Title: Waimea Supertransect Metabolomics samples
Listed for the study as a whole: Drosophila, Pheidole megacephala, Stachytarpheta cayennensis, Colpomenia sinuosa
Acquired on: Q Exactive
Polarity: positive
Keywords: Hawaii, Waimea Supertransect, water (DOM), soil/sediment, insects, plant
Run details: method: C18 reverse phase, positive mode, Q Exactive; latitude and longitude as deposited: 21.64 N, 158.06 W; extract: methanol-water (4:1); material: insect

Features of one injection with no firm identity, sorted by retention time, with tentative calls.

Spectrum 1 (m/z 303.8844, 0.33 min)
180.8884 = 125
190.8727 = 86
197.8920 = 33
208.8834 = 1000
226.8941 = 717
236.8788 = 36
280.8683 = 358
Likely inorganic or metal-containing ion.

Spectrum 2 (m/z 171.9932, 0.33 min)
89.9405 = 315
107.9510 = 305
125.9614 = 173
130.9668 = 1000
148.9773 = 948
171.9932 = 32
Likely inorganic or metal-containing ion.

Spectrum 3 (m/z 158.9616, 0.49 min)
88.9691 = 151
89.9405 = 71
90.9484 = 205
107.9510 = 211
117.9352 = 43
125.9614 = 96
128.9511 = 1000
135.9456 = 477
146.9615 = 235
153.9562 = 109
Likely inorganic or metal-containing ion.

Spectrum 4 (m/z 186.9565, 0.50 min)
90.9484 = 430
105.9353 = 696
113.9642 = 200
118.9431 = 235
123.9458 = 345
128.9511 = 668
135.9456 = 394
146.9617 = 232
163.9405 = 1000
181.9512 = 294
Likely inorganic or metal-containing ion.

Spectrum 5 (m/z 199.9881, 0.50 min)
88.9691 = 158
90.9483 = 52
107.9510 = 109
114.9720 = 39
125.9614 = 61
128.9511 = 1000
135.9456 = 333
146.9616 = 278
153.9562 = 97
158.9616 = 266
Likely inorganic or metal-containing ion.

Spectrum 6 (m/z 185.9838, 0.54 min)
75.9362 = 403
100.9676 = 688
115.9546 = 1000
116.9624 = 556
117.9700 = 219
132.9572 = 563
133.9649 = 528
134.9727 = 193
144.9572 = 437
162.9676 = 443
Likely inorganic or metal-containing ion.

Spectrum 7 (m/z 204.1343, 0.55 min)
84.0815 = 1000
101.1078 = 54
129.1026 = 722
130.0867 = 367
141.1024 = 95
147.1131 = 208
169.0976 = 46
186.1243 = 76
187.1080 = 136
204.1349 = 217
Tentatively GK dipeptide, NCCCCC(NC(=O)CN)C(=O)O or a related isomer (C8H17N3O3, [M+H]+). Likely class: Carboxylic acids and derivatives.
Chance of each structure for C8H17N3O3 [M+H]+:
  0.51 GK dipeptide, NCCCCC(NC(=O)CN)C(=O)O
  0.10 lysylglycine, NCCCCC(N)C(=O)NCC(=O)O
  0.39 other
Peaks:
  204.1349 C8H18N3O3+ precursor
  187.1080 C8H15N2O3+
  186.1243 C8H16N3O2+
  169.0976 C8H13N2O2+
  147.1131 C6H15N2O2+
  141.1024 C7H13N2O+
  130.0867 C6H12NO2+
  129.1026 C6H13N2O+
  101.1078 C5H13N2+
  84.0815 C5H10N+

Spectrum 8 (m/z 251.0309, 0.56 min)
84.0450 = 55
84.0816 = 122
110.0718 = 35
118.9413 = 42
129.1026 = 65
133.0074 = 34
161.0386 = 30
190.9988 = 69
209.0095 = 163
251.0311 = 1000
Formula candidates: C11H11N2OS2+, score 0.38.

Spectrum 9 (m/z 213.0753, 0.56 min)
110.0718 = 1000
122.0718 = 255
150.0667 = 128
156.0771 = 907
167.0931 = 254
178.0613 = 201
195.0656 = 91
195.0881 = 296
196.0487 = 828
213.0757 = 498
C6H14KN4O2+; most likely C6H14N4O2 as [M+K]+. No structure assigned. This ion alone may not settle the call.
Peaks:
  213.0757 C6H14KN4O2+ precursor
  196.0487 C6H11KN3O2+
  195.0656 C6H12KN4O+
  156.0771 C6H10N3O2+
  122.0718 C6H8N3+
  110.0718 C5H8N3+

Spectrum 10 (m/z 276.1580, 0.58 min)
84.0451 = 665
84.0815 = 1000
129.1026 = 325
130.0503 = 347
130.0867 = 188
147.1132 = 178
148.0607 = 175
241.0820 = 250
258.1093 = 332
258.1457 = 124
Small ions: 130.0867 C6H12NO2+, 130.0503 C5H8NO3+, 129.1026 C6H13N2O+, 84.0815 C5H10N+, 84.0451 C4H6NO+.

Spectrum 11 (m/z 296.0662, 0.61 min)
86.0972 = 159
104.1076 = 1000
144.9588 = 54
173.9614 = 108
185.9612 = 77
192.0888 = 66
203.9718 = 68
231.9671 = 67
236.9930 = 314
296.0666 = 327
[M+K]+ of C8H20NO6P, probably Glycero-3-phosphocholine, C[N+](C)(C)CCOP(=O)([O-])OCC(O)CO. Likely class: Glycerophospholipids. This ion alone may not settle the call.
Peaks:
  296.0666 C8H20KNO6P+ precursor
  236.9930 C5H11KO6P+
  104.1076 C5H14NO+ choline
  86.0972 C5H12N+

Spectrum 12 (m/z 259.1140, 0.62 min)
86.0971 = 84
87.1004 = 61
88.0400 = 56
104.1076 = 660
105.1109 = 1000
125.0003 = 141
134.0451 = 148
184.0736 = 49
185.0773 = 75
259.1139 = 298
Composition C8H21NO6P+; not identified further. The selected precursor is its M+1 isotope peak.

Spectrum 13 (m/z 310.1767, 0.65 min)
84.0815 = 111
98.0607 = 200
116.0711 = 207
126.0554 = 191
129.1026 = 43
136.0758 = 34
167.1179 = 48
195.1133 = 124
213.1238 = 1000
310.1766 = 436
[M+H]+ of C15H23N3O4; probably Pro-Pro-Pro, O=C(O)C1CCCN1C(=O)C1CCCN1C(=O)C1CCCN1 or a near isomer. Likely class: Polypeptides.
Chance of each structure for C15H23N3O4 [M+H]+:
  0.76 Pro-Pro-Pro, O=C(O)C1CCCN1C(=O)C1CCCN1C(=O)C1CCCN1
  0.24 other
Peaks:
  310.1766 C15H24N3O4+ precursor
  213.1238 C10H17N2O3+
  195.1133 C10H15N2O2+
  167.1179 C9H15N2O+
  129.1026 C6H13N2O+
  126.0554 C6H8NO2+
  116.0711 C5H10NO2+
  98.0607 C5H8NO+
  84.0815 C5H10N+

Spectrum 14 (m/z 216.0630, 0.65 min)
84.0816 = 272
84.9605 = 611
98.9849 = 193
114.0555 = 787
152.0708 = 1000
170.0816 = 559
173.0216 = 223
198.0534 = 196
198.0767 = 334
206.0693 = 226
Composition C5H15NO6P+; not identified further. This scan alone may not settle the call. Some main peaks are unassigned, so the spectrum may be mixed.

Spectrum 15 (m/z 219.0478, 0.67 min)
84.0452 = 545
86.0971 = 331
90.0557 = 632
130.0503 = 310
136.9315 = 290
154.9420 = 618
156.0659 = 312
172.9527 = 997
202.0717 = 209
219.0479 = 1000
Likely inorganic or metal-containing ion. This scan alone may not settle the call.
